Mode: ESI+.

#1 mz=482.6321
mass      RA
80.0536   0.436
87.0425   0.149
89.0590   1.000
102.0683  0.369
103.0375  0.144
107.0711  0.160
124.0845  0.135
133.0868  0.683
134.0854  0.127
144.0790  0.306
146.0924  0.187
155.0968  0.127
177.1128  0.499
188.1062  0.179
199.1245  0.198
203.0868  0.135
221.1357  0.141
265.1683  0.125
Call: Small ions: 107.0711 C4H11O3+, 89.0590 C4H9O2+. Often a marker: 89.0590 (polyethylene glycol unit); isomers are possible. No formula scored well. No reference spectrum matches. Observed at 226 s.

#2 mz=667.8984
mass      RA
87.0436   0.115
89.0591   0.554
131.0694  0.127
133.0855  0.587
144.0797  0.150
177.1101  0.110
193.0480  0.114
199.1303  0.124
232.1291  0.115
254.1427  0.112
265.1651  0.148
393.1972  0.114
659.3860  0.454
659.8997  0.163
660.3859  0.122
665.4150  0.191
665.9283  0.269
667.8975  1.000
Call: Small ions: 144.0797 C10H10N+, 89.0591 C4H9O2+, 87.0436 C4H7O2+. Often a marker: 89.0591 (polyethylene glycol unit); isomers are possible. No formula scored well. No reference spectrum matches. Observed at 220 s.

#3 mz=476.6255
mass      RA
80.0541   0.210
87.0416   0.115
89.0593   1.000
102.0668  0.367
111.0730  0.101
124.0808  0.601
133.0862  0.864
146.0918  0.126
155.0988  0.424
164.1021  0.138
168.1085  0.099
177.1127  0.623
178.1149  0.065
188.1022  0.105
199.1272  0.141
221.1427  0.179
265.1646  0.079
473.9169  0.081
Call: Small ions: 146.0918 C5H12N3O2+, 133.0862 C6H13O3+, 89.0593 C4H9O2+. Often a marker: 133.0862 (polyethylene glycol unit), 89.0593 (polyethylene glycol unit); isomers are possible. No formula scored well. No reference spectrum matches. Observed at 225 s.

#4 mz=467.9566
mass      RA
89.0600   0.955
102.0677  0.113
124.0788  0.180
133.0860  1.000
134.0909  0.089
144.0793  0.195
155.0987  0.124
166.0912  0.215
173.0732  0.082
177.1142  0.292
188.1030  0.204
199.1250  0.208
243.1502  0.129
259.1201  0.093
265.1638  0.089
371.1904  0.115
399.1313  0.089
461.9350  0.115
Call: Small ions: 133.0860 C6H13O3+, 89.0600 C4H9O2+. Often a marker: 133.0860 (polyethylene glycol unit), 89.0600 (polyethylene glycol unit); isomers are possible. No formula scored well. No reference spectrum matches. Observed at 223 s.

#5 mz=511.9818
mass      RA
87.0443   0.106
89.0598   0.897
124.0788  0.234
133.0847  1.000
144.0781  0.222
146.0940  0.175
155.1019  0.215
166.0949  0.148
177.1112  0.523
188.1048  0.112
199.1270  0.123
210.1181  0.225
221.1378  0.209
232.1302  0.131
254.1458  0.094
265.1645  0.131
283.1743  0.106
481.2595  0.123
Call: Small ions: 89.0598 C4H9O2+, 87.0443 C4H7O2+. Often a marker: 89.0598 (polyethylene glycol unit); isomers are possible. No formula scored well. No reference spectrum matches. Observed at 228 s.

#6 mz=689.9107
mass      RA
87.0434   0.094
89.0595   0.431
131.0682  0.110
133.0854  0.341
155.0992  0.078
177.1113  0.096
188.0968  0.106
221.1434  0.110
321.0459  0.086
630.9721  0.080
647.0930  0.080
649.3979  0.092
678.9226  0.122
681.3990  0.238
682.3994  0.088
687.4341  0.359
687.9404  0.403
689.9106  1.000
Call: Small ions: 89.0595 C4H9O2+, 87.0434 C4H7O2+. Often a marker: 89.0595 (polyethylene glycol unit); isomers are possible. No formula scored well. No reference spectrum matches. Observed at 221 s.

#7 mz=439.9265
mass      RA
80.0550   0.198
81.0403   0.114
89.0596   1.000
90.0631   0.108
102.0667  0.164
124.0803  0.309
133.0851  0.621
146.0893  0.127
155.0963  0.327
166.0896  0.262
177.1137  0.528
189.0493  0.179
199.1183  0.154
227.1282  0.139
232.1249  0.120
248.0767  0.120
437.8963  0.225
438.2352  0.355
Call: Small ions: 89.0596 C4H9O2+. Often a marker: 89.0596 (polyethylene glycol unit); isomers are possible. No formula scored well. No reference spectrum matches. Observed at 221 s.

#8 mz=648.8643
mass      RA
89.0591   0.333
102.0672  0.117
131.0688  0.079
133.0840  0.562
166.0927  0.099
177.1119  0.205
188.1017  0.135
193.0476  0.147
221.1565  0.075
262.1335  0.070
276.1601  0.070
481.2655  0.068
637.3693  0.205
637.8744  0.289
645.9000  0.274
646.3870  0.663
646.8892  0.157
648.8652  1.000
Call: Small ions: 89.0591 C4H9O2+. Often a marker: 89.0591 (polyethylene glycol unit); isomers are possible. No formula scored well. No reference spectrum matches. Observed at 219 s.

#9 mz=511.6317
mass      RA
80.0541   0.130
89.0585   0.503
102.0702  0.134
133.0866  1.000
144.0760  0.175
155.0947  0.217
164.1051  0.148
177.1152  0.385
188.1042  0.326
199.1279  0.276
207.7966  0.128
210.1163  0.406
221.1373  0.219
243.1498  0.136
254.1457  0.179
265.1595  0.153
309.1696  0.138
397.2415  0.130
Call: Small ions: 144.0760 C5H10N3O2+, 133.0866 C6H13O3+, 89.0585 C4H9O2+. Often a marker: 133.0866 (polyethylene glycol unit), 89.0585 (polyethylene glycol unit); isomers are possible. No formula scored well. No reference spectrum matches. Observed at 227 s.

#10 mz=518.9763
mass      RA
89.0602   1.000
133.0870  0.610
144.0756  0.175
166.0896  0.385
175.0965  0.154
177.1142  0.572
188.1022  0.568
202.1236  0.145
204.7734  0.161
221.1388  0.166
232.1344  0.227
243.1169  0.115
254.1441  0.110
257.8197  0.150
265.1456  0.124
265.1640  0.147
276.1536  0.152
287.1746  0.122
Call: Small ions: 144.0756 C5H10N3O2+, 89.0602 C4H9O2+. Often a marker: 89.0602 (polyethylene glycol unit); isomers are possible. No formula scored well. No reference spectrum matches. Observed at 228 s.

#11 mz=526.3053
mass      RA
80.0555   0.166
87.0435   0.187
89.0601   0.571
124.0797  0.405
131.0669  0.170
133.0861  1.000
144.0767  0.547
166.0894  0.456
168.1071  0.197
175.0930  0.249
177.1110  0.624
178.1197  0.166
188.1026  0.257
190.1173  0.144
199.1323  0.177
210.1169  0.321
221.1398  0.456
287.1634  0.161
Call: Small ions: 133.0861 C6H13O3+, 89.0601 C4H9O2+, 87.0435 C4H7O2+. Often a marker: 133.0861 (polyethylene glycol unit), 89.0601 (polyethylene glycol unit); isomers are possible. No formula scored well. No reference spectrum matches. Observed at 229 s.

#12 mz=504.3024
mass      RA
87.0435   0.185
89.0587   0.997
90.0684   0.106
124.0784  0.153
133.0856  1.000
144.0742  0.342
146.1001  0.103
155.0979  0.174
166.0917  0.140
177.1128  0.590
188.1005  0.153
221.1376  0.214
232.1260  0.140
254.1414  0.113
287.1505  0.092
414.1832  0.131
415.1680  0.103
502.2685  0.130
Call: Best ion formula, uncertain: C21H46NO12+. This scan alone may not settle the call. Observed at 227 s.
Peak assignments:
87.0435 = C4H7O2+
89.0587 = C4H9O2+
133.0856 = C6H13O3+
177.1128 = C8H17O4+
221.1376 = C10H21O5+

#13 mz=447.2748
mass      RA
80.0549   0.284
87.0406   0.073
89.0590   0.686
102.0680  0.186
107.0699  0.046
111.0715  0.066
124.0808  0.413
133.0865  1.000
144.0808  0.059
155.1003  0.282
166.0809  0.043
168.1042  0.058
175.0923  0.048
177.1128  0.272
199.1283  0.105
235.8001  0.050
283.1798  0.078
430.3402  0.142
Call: Best ion formula, uncertain: C26H39O6+. This scan alone may not settle the call. Observed at 222 s.
Peak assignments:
107.0699 = C4H11O3+

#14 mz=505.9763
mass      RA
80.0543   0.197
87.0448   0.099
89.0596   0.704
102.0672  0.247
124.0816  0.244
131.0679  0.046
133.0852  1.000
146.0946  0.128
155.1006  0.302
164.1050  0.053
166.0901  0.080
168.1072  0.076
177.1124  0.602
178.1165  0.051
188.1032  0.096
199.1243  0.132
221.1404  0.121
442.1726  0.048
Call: Small ions: 89.0596 C4H9O2+, 87.0448 C4H7O2+. Often a marker: 89.0596 (polyethylene glycol unit); isomers are possible. No formula scored well. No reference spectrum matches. Observed at 228 s.

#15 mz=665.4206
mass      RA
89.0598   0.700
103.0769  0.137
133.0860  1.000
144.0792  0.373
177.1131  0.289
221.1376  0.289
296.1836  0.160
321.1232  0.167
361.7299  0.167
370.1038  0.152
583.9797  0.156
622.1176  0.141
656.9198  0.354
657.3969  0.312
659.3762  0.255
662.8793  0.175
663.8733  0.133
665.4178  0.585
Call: Best ion formula, uncertain: C32H66KO11+. This scan alone may not settle the call. Observed at 221 s.

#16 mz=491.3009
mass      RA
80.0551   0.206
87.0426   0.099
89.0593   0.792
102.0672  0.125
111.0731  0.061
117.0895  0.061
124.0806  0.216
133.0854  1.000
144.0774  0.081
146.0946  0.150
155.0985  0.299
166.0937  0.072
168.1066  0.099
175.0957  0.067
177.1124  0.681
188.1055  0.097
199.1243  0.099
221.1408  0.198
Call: Best ion formula, uncertain: C28H43O7+. This ion alone may not settle the call. Observed at 227 s.
Peak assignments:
175.0957 = C8H15O4+

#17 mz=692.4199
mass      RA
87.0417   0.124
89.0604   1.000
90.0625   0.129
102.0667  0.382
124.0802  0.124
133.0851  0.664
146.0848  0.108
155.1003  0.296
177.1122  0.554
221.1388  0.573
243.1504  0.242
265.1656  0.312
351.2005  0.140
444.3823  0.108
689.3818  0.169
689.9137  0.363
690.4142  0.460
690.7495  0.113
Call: Best ion formula, uncertain: C34H62NO13+. This scan alone may not settle the call. Observed at 223 s.
Peak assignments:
89.0604 = C4H9O2+
133.0851 = C6H13O3+
177.1122 = C8H17O4+
221.1388 = C10H21O5+
265.1656 = C12H25O6+
351.2005 = C16H31O8+
444.3823 = C29H50NO2+

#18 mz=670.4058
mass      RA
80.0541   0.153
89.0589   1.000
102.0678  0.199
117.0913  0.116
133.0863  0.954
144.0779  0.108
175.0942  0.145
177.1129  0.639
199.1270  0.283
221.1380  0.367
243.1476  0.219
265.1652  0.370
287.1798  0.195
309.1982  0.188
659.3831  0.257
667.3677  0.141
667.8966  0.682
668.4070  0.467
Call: Small ions: 133.0863 C6H13O3+, 117.0913 C6H13O2+, 89.0589 C4H9O2+. Often a marker: 133.0863 (polyethylene glycol unit), 89.0589 (polyethylene glycol unit); isomers are possible. No formula scored well. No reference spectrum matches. Observed at 221 s.

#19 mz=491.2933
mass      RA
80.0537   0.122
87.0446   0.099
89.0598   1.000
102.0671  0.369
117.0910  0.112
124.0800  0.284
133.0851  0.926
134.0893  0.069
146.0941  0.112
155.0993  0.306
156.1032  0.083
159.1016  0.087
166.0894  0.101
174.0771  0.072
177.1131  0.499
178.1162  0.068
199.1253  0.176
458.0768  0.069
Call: Small ions: 159.1016 C8H15O3+, 117.0910 C6H13O2+, 89.0598 C4H9O2+, 87.0446 C4H7O2+. Often a marker: 89.0598 (polyethylene glycol unit); isomers are possible. No formula scored well. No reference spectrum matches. Observed at 226 s.

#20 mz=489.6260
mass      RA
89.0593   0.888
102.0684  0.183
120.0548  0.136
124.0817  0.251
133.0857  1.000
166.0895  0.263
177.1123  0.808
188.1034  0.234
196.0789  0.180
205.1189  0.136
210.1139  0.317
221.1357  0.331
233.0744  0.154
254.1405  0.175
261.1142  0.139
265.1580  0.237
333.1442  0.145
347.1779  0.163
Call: Small ions: 120.0548 C6H6N3+, 89.0593 C4H9O2+. Often a marker: 89.0593 (polyethylene glycol unit); isomers are possible. No formula scored well. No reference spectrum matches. Observed at 225 s.

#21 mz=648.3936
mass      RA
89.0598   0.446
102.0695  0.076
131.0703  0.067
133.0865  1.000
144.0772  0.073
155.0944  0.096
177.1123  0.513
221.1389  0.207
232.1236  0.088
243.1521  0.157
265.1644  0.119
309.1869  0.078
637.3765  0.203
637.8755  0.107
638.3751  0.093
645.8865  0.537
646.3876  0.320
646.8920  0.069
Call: Best ion formula, uncertain: C32H58NO12+. This scan alone may not settle the call. Observed at 220 s.
Peak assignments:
89.0598 = C4H9O2+
131.0703 = C6H11O3+
133.0865 = C6H13O3+
177.1123 = C8H17O4+
221.1389 = C10H21O5+
265.1644 = C12H25O6+

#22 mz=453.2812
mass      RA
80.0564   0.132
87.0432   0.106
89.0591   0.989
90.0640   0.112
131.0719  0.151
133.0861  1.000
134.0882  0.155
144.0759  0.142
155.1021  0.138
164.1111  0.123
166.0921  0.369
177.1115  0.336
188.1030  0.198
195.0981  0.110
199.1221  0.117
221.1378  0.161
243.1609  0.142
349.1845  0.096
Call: Small ions: 144.0759 C5H10N3O2+, 133.0861 C6H13O3+, 89.0591 C4H9O2+, 87.0432 C4H7O2+. Often a marker: 133.0861 (polyethylene glycol unit), 89.0591 (polyethylene glycol unit); isomers are possible. No formula scored well. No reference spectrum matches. Observed at 222 s.

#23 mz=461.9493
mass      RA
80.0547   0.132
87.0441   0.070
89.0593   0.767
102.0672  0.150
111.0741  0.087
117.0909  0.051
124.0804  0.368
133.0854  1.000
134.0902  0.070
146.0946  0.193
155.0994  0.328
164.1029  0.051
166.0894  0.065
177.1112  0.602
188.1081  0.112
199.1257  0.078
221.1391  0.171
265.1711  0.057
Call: Small ions: 89.0593 C4H9O2+, 87.0441 C4H7O2+. Often a marker: 89.0593 (polyethylene glycol unit); isomers are possible. No formula scored well. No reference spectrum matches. Observed at 223 s.

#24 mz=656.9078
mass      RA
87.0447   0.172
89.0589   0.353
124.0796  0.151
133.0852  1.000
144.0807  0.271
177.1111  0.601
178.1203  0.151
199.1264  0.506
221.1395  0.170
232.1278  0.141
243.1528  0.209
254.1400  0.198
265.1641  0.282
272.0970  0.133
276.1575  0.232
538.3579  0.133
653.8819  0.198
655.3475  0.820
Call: Small ions: 144.0807 C10H10N+, 89.0589 C4H9O2+, 87.0447 C4H7O2+. Often a marker: 89.0589 (polyethylene glycol unit); isomers are possible. No formula scored well. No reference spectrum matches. Observed at 221 s.

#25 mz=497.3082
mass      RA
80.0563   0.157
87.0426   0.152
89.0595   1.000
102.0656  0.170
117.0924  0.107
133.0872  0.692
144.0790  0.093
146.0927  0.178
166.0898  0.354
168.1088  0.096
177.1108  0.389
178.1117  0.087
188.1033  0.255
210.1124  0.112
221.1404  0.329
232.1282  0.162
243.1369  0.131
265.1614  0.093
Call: Best ion formula, uncertain: C27H45O8+. This scan alone may not settle the call. Observed at 227 s.

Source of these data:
Species: Homo sapiens
Instrument: maXis impact HD
Extract: 90% ethanol-water
Method: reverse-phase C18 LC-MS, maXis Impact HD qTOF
Material: stool (fecal swab)
Title: American Gut Phase 1 - Metabolomics
